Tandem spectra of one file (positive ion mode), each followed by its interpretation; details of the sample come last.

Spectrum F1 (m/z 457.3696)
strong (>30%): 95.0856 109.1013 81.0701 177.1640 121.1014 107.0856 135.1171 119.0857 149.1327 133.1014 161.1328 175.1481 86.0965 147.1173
Low-mass fragments fit 161.1328 C12H17+, 149.1327 C11H17+, 147.1173 C11H15+, 135.1171 C10H15+, 133.1014 C10H13+, 119.0857 C9H11+, 109.1013 C8H13+, 107.0856 C8H11+, 95.0856 C7H11+, 86.0965 C5H12N+, 81.0701 C6H9+. Possible markers: 86.0965 (leucine or isoleucine immonium). Formula: undetermined. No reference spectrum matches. tR 5.6 min.

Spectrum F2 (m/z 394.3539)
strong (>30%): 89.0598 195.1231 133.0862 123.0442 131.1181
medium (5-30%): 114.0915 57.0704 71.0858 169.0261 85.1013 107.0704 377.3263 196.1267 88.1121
The ion is C21H48NO5+. Likely class: Organooxygen compounds. This scan alone may not settle the call. tR 5.6 min.
Peaks: 377.3263 = C21H45O5+ (loss of NH3); 195.1231 = C8H19O5+ (loss of C13H29N); 107.0704 = C4H11O3+; 85.1013 = C6H13+; 71.0858 = C5H11+; 57.0704 = C4H9+

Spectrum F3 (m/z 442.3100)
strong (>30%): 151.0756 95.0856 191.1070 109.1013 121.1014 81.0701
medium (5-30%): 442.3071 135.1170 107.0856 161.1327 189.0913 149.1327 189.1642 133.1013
Low-mass fragments fit 161.1327 C12H17+, 149.1327 C11H17+, 135.1170 C10H15+, 133.1013 C10H13+, 109.1013 C8H13+, 107.0856 C8H11+, 95.0856 C7H11+, 81.0701 C6H9+. Formula: undetermined. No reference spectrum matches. tR 5.6 min.

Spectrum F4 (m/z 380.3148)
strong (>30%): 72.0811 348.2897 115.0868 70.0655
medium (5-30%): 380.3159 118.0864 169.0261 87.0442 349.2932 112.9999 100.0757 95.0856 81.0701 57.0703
Best ion formula, uncertain: C23H42NO3+. tR 5.7 min.
Peaks: 380.3159 = C23H42NO3+ precursor; 348.2897 = C22H38NO2+ (loss of CH4O); 118.0864 = C5H12NO2+; 100.0757 = C5H10NO+; 95.0856 = C7H11+; 87.0442 = C4H7O2+; 81.0701 = C6H9+; 72.0811 = C4H10N+; 70.0655 = C4H8N+; 57.0703 = C4H9+

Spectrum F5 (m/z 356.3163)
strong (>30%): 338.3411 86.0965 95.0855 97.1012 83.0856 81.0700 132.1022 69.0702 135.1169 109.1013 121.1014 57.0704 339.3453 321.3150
C21H42NO3+; most likely C21H41NO3 as [M+H]+. No structure assigned. tR 5.7 min.
Peaks: 135.1169 = C10H15+; 132.1022 = C6H14NO2+; 109.1013 = C8H13+; 97.1012 = C7H13+; 95.0855 = C7H11+; 86.0965 = C5H12N+; 83.0856 = C6H11+; 81.0700 = C6H9+; 69.0702 = C5H9+; 57.0704 = C4H9+

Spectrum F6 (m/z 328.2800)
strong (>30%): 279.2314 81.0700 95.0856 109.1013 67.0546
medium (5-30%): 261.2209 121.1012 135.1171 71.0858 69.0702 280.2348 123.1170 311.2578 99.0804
Low-mass fragments fit 123.1170 C9H15+, 109.1013 C8H13+, 95.0856 C7H11+, 81.0700 C6H9+, 71.0858 C5H11+, 69.0702 C5H9+, 67.0546 C5H7+. Formula: undetermined. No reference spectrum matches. tR 5.7 min.

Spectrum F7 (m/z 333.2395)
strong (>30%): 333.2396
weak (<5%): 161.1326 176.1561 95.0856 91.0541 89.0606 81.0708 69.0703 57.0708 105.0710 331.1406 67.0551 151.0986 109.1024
Tentatively the lipid FA 18:2;O methyl ester (C19H34O3, [M+Na]+). Another ion of the same compound would help confirm this. tR 5.7 min.
Peaks: 333.2396 = C19H34NaO3+ precursor; 176.1561 = C13H20+•; 161.1326 = C12H17+ (loss of C7H17NaO3); 109.1024 = C8H13+; 105.0710 = C8H9+; 95.0856 = C7H11+; 91.0541 = C7H7+; 81.0708 = C6H9+; 69.0703 = C5H9+; 67.0551 = C5H7+; 57.0708 = C4H9+

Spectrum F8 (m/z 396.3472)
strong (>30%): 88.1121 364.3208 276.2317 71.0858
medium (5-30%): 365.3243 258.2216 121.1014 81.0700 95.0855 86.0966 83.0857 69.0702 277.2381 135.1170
C24H46NO3+; most likely C24H45NO3 as [M+H]+. No structure assigned. tR 5.7 min.
Peaks: 364.3208 = C23H42NO2+ (loss of CH4O); 135.1170 = C10H15+; 95.0855 = C7H11+; 88.1121 = C5H14N+; 86.0966 = C5H12N+; 83.0857 = C6H11+; 81.0700 = C6H9+; 71.0858 = C5H11+; 69.0702 = C5H9+

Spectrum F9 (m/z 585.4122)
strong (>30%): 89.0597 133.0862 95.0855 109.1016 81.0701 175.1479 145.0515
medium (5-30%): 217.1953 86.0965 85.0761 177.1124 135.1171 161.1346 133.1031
Low-mass fragments fit 135.1171 C10H15+, 109.1016 C8H13+, 95.0855 C7H11+, 89.0597 C4H9O2+, 86.0965 C5H12N+, 85.0761 C4H9N2+, 81.0701 C6H9+. Possible markers: 89.0597 (polyethylene glycol unit), 86.0965 (leucine or isoleucine immonium). Formula: undetermined. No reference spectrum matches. tR 5.7 min.

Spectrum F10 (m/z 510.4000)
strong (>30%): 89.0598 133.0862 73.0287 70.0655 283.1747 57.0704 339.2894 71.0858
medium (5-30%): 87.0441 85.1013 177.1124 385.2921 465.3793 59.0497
Best ion formula, uncertain: C26H56NO8+. tR 5.7 min.
Peaks: 465.3793 = C25H53O7+ (loss of CH3NO); 283.1747 = C12H27O7+; 177.1124 = C8H17O4+; 133.0862 = C6H13O3+; 89.0598 = C4H9O2+; 87.0441 = C4H7O2+; 85.1013 = C6H13+; 73.0287 = C3H5O2+; 71.0858 = C5H11+; 59.0497 = C3H7O+; 57.0704 = C4H9+

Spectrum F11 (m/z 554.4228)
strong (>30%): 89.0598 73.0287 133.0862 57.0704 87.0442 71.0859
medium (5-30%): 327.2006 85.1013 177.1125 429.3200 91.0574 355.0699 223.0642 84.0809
Best ion formula, uncertain: C28H60NO9+. This scan alone may not settle the call. tR 5.7 min.
Possible structures for C28H56O9 [M+NH4]+ (probability): CCCCCCCCCCCCCC(=O)OCCOCCOCCOCCOCCOCCOCCO 0.16; something else 0.84
Peaks: 327.2006 = C14H31O8+; 177.1125 = C8H17O4+; 133.0862 = C6H13O3+; 89.0598 = C4H9O2+; 87.0442 = C4H7O2+; 85.1013 = C6H13+; 73.0287 = C3H5O2+; 71.0859 = C5H11+; 57.0704 = C4H9+

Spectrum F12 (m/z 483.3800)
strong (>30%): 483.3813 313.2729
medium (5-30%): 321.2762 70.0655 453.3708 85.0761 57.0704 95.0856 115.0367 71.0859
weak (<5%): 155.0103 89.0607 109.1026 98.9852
Mass differences fit CH2O to 453.3708. Low-mass fragments fit 95.0856 C7H11+, 89.0607 C4H9O2+, 85.0761 C4H9N2+, 71.0859 C5H11+, 70.0655 C4H8N+, 57.0704 C4H9+. Possible markers: 70.0655 (proline immonium). Candidate ion formulas, none certain: C27H51N2O5+ (score 0.45, explains 82%). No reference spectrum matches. tR 5.7 min.

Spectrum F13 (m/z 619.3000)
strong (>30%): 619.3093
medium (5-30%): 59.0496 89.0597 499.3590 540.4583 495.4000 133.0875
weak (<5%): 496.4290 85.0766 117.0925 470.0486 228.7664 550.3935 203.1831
Low-mass fragments fit 89.0597 C4H9O2+, 85.0766 C4H9N2+, 59.0496 C3H7O+. Possible markers: 89.0597 (polyethylene glycol unit). Formula: undetermined. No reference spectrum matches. tR 5.8 min.

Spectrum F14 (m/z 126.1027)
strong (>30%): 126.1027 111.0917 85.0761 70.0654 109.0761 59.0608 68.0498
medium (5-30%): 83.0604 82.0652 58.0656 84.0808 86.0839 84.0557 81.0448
The ion is C6H12N3+. tR 5.8 min.
Peaks: 126.1027 = C6H12N3+ precursor; 109.0761 = C6H9N2+ (loss of NH3); 85.0761 = C4H9N2+ (loss of C2H3N); 84.0808 = C5H10N+ (loss of CH2N2); 84.0557 = C3H6N3+ (loss of C3H6); 83.0604 = C4H7N2+ (loss of C2H5N); 82.0652 = C5H8N+ (loss of CH4N2); 81.0448 = C4H5N2+ (loss of C2H7N); 70.0654 = C4H8N+ (loss of C2H4N2); 68.0498 = C4H6N+ (loss of C2H6N2); 59.0608 = C2H7N2+ (loss of C4H5N); 58.0656 = C3H8N+ (loss of C3H4N2)

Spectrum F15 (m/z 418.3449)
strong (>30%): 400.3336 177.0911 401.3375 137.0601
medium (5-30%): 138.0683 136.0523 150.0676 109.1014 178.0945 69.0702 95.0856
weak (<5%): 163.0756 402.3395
Mass differences fit H2O to 400.3336. Candidate ion formulas, none certain: C25H44N3O2+ (score 0.50, explains 84%). If right, neutral C25H43N3O2, [M+H]+. Assuming C25H44N3O2+: fragment formulas: 400.3336 C25H42N3O+, 177.0911 C11H13O2+, 163.0756 C10H11O2+, 137.0601 C8H9O2+, 109.1014 C8H13+, 95.0856 C7H11+, 69.0702 C5H9+. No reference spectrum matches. tR 5.8 min.

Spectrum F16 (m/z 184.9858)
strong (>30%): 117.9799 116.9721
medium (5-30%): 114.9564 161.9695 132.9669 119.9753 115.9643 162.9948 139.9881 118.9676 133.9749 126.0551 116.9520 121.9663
Reads as inorganic or metal-containing ion. tR 6.0 min.

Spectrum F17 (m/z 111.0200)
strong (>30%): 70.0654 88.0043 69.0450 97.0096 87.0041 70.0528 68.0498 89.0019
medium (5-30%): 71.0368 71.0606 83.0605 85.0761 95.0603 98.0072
Formula: undetermined. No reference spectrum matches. tR 6.0 min.

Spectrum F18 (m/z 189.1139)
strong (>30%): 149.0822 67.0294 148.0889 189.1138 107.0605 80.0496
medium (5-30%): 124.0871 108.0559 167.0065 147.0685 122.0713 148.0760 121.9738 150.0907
Best ion formula, uncertain: C10H13N4+. tR 6.0 min.
Peaks: 189.1138 = C10H13N4+ precursor; 149.0822 = C7H9N4+ (loss of C3H4); 124.0871 = C6H10N3+ (loss of C4H3N); 122.0713 = C6H8N3+ (loss of C4H5N); 108.0559 = C5H6N3+ (loss of C5H7N); 107.0605 = C6H7N2+ (loss of C4H6N2); 80.0496 = C5H6N+ (loss of C5H7N3); 67.0294 = C3H3N2+ (loss of C7H10N2)

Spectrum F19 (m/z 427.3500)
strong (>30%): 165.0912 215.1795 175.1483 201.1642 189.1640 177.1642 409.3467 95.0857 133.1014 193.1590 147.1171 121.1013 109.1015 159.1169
Low-mass fragments fit 159.1169 C12H15+, 147.1171 C11H15+, 133.1014 C10H13+, 109.1015 C8H13+, 95.0857 C7H11+. Candidate ion formulas, none certain: C24H47N2O4+ (score 0.14, explains 94%). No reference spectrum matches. tR 6.0 min.

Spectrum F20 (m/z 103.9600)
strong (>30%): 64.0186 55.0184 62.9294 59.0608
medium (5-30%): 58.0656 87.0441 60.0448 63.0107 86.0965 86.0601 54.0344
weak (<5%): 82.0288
Formula: undetermined. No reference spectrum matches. tR 6.5 min.

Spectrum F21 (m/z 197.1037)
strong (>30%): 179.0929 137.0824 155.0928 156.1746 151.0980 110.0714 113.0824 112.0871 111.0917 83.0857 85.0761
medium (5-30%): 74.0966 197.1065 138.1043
Best ion formula, uncertain: C8H13N4O2+. This scan alone may not settle the call. tR 6.8 min.
Peaks: 179.0929 = C8H11N4O+ (loss of H2O); 155.0928 = C6H11N4O+ (loss of C2H2O); 151.0980 = C7H11N4+ (loss of CH2O2); 137.0824 = C6H9N4+ (loss of C2H4O2); 113.0824 = C4H9N4+ (loss of C4H4O2); 112.0871 = C5H10N3+ (loss of C3H3NO2); 111.0917 = C6H11N2+ (loss of C2H2N2O2); 110.0714 = C5H8N3+ (loss of C3H5NO2); 85.0761 = C4H9N2+ (loss of C4H4N2O2); 83.0857 = C6H11+ (loss of C2H2N4O2)

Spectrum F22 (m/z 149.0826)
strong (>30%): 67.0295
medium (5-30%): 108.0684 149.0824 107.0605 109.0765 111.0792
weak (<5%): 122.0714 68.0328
C7H9N4+; most likely C7H8N4 as [M+H]+. No structure assigned. tR 7.3 min.
Possible structures for C7H8N4 [M+H]+ (probability): (2,6-dimethylpyrimidin-4-yl)cyanamide, Cc1cc(NC#N)nc(C)n1 0.22; (4,6-Dimethylpyrimidin-2-yl)cyanamide, Cc1cc(C)nc(NC#N)n1 0.14; 5,7-dimethyl-[1,2,4]triazolo[1,5-a]pyrimidine, Cc1cc(C)n2ncnc2n1 0.10; something else 0.54
Peaks: 149.0824 = C7H9N4+ precursor; 122.0714 = C6H8N3+ (loss of HCN); 109.0765 = C6H9N2+ (loss of CN2); 108.0684 = C6H8N2+•; 107.0605 = C6H7N2+ (loss of CH2N2); 67.0295 = C3H3N2+ (loss of C4H6N2)

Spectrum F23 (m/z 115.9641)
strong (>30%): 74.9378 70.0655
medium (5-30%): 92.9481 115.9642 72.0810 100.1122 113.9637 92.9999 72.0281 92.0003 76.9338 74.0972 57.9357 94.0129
Probably not a sample metabolite as such: nickel adduct ion, NiC2H4NO+. This scan alone may not settle the call. tR 7.8 min.

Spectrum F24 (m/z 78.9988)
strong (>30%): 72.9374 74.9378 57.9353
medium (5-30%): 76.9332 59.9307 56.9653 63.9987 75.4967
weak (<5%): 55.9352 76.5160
Reads as inorganic or metal-containing ion. tR 7.8 min.

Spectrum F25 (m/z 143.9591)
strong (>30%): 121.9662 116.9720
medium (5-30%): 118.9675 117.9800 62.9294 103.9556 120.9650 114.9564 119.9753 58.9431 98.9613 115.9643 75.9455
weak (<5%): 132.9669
Reads as inorganic or metal-containing ion. tR 7.8 min.

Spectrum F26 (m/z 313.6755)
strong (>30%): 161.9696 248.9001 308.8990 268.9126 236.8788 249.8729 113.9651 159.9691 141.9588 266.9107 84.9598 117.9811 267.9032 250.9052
Reads as inorganic or metal-containing ion. tR 7.8 min.

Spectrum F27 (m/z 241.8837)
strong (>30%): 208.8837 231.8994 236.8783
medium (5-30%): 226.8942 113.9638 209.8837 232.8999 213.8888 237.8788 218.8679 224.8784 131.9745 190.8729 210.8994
Reads as inorganic or metal-containing ion. tR 7.8 min.

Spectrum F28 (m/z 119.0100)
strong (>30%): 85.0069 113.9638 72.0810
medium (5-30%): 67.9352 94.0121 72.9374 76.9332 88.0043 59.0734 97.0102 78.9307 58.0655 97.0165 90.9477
Formula: undetermined. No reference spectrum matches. tR 7.9 min.

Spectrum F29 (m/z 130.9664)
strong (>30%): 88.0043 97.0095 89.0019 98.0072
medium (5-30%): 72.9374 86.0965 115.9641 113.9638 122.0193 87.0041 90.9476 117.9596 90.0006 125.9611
Probably not a sample metabolite as such: copper adduct ion, CuC3H4N2+. This scan alone may not settle the call. tR 7.9 min.

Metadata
Species: Mus musculus
Instrument: Q Exactive
Study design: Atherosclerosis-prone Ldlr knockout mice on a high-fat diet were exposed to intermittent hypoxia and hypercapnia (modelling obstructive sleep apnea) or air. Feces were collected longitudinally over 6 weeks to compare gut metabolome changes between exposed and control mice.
Genotype: Ldlr knockout
Method: RPLC positive mode Q Exactive
Medium: high-fat diet
Health: obstructive sleep apnea model
Treatment: intermittent hypoxia and hypercapnia
Material: feces
Time: age 10 weeks
Project: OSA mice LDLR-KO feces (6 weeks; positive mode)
